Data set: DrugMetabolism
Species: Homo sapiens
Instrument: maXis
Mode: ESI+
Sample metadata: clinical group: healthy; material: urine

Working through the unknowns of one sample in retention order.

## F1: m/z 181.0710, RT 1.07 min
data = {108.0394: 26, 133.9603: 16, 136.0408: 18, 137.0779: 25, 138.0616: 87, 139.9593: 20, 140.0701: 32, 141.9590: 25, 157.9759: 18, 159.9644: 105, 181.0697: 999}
Ion formula C7H9N4O2+; adduct and structure open. This scan alone may not settle the call.

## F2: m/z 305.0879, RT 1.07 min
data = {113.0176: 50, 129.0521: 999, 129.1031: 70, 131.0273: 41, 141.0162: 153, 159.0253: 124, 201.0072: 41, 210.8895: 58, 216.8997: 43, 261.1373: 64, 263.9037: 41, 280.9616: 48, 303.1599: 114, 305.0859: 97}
Ion formula probably C12H17O9+. This scan alone may not settle the call. Some main peaks are unassigned, so the spectrum may be mixed.

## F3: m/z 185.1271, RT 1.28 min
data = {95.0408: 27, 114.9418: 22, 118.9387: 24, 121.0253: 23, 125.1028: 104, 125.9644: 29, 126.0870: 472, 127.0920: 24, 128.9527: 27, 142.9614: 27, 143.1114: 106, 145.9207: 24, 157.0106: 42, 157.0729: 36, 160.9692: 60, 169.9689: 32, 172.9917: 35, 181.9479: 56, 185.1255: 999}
Ion formula C9H17N2O2+; adduct and structure open. This scan alone may not settle the call.

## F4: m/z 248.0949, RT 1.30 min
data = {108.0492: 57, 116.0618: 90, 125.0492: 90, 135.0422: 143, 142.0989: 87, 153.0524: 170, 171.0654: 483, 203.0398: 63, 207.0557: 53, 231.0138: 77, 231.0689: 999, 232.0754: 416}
Ion formula probably C10H18NO4S+. This scan alone may not settle the call.
Assigned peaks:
- m/z 135.0422 C8H7O2+
- m/z 153.0524 C8H9O3+
- m/z 171.0654 C8H11O4+
- m/z 231.0689 C10H15O4S+

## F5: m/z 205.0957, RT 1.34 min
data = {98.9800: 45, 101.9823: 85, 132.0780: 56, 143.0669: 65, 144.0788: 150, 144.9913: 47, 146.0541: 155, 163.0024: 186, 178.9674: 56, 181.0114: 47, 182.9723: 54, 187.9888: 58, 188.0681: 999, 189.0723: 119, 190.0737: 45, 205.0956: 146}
Likely Tryptophan, NC(Cc1c[nH]c2ccccc12)C(=O)O (C11H12N2O2, [M+H]+). This scan alone may not settle the call.
Assigned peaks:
- m/z 144.0788 C10H10N+
- m/z 188.0681 C11H10NO2+
- m/z 205.0956 C11H13N2O2+ (precursor)
Structure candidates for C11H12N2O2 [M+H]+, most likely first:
- Tryptophan, NC(Cc1c[nH]c2ccccc12)C(=O)O 87%
- other 13%

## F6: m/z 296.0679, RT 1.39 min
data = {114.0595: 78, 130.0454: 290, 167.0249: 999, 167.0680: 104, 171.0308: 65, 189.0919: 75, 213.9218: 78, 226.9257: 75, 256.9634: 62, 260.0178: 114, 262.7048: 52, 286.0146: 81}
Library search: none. Tentative formulas, best first: C11H16NNaO5P+, score 0.09. Precursor loses C5H7NO3 to 167.0249.

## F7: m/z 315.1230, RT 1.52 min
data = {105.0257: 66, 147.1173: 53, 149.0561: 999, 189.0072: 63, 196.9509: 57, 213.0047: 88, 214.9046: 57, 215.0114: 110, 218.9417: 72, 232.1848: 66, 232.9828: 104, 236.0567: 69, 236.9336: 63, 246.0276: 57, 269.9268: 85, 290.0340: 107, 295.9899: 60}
Ion formula probably C18H19O5+. This scan alone may not settle the call. Some main peaks are unassigned, so the spectrum may be mixed.

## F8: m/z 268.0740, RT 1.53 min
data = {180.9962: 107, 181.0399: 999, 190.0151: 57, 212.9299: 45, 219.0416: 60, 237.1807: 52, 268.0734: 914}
[M+H]+ of C11H13N3O3S; best candidate, uncertain: COc1ccc2nc(SCC(N)C(=O)O)[nH]c2c1. This scan alone may not settle the call.
Assigned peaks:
- m/z 180.9962 C8H5O3S+
- m/z 268.0734 C11H14N3O3S+ (precursor)
Structure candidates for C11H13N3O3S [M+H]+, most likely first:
- COc1ccc2nc(SCC(N)C(=O)O)[nH]c2c1 66%
- other 34%

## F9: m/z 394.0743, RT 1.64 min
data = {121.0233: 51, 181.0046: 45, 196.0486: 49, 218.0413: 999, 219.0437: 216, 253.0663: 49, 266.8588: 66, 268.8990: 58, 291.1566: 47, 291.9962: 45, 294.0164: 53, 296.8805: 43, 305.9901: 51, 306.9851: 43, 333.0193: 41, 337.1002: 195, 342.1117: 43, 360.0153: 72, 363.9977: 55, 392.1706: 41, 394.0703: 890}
Ion C15H17NNaO10+, likely [M+Na]+ of C15H17NO10; structure open. This scan alone may not settle the call.
Assigned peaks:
- m/z 218.0413 C9H9NNaO4+
- m/z 253.0663 C10H14NaO6+
- m/z 333.0193 C13H10NaO9+
- m/z 394.0703 C15H17NNaO10+ (precursor)
Structure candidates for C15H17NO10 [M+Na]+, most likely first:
- O=C(O)CNC(=O)c1ccccc1OC1OC(C(=O)O)C(O)C(O)C1O 18%
- salicyluric beta-glucuronide, O=C(CNC(=O)c1ccccc1O)OC1OC(C(=O)O)C(O)C(O)C1O 3%
- other 79%

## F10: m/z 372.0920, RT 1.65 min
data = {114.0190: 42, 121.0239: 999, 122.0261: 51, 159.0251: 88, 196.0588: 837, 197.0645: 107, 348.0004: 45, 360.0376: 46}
Ion formula C15H18NO10+; adduct and structure open. This scan alone may not settle the call. Some main peaks are unassigned, so the spectrum may be mixed.

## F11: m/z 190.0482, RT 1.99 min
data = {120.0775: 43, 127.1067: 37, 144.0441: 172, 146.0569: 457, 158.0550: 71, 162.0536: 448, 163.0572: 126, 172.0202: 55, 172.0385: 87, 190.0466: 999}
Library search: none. No formula scored well. Precursor loses CO to 162.0536, CO2 to 146.0569.

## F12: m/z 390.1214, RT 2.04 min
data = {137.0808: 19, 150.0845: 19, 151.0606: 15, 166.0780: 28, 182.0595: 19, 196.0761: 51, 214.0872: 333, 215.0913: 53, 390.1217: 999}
Ion C16H24NO8S+, likely [M]+ of C16H24NO8S; structure open. Likely class: Cinnamic acids and derivatives. This scan alone may not settle the call.
Assigned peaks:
- m/z 137.0808 C5H13O4+
- m/z 151.0606 C5H11O5+
- m/z 182.0595 C12H8NO+
- m/z 214.0872 C10H16NO2S+
- m/z 390.1217 C16H24NO8S+ (precursor)
Structure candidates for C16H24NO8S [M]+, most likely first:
- COc1cc(C=CC(=O)OCC[N+](C)(C)C)cc(OC)c1OS(=O)(=O)O (in silico) 13%
- other 87%

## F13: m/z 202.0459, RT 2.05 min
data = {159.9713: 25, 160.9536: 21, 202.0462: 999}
Ion formula C9H9NNaO3+; adduct and structure open. Another ion of the same compound would help confirm this.

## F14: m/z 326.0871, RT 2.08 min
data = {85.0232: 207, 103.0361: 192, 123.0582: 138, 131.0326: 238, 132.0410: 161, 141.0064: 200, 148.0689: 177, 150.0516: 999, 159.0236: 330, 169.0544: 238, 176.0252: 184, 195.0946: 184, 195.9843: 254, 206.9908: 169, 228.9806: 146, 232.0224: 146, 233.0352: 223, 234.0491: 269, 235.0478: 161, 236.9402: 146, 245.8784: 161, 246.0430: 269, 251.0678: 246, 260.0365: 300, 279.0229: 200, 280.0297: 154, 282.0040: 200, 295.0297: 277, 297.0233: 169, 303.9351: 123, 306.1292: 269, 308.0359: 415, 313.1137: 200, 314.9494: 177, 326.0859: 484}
Ion formula C14H16NO8+; adduct and structure open. This scan alone may not settle the call.

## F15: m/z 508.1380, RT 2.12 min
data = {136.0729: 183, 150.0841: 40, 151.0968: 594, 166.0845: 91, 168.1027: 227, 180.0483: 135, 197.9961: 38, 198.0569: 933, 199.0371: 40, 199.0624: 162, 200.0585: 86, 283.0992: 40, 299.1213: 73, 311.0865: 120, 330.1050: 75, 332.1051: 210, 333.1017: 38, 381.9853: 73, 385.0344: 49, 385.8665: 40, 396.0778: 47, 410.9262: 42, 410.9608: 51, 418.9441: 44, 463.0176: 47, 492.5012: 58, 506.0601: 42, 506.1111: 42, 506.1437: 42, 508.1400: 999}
Ion formula probably C22H26N3O9S+.
Assigned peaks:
- m/z 151.0968 C6H15O4+
- m/z 166.0845 C9H12NO2+
- m/z 168.1027 C9H14NO2+
- m/z 197.9961 C6H4N3O3S+
- m/z 198.0569 C9H12NO2S+
- m/z 332.1051 C16H18N3O3S+
- m/z 396.0778 C19H14N3O7+
- m/z 508.1400 C22H26N3O9S+ (precursor)
Structure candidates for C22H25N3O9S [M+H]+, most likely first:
- COc1c(C)cnc(CS(=O)c2nc3ccc(OC4OC(C(=O)O)C(O)C(O)C4O)cc3[nH]2)c1C (in silico) 14%
- other 86%

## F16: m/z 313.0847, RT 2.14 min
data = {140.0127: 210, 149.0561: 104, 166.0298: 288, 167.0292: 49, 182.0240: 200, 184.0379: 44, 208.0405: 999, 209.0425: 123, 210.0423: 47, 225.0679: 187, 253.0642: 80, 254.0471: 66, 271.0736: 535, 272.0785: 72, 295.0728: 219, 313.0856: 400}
Likely Acetaminophen mercapturate, CC(=O)Nc1ccc(O)c(SCC(NC(C)=O)C(=O)O)c1 (C13H16N2O5S, [M+H]+).
Assigned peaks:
- m/z 149.0561 C4H9N2O4+
- m/z 184.0379 C11H6NO2+
- m/z 225.0679 C10H13N2O2S+
- m/z 253.0642 C11H13N2O3S+
- m/z 254.0471 C11H12NO4S+
- m/z 271.0736 C11H15N2O4S+
- m/z 295.0728 C13H15N2O4S+
- m/z 313.0856 C13H17N2O5S+ (precursor)
Structure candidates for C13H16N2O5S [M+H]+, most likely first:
- Acetaminophen mercapturate, CC(=O)Nc1ccc(O)c(SCC(NC(C)=O)C(=O)O)c1 73%
- other 27%
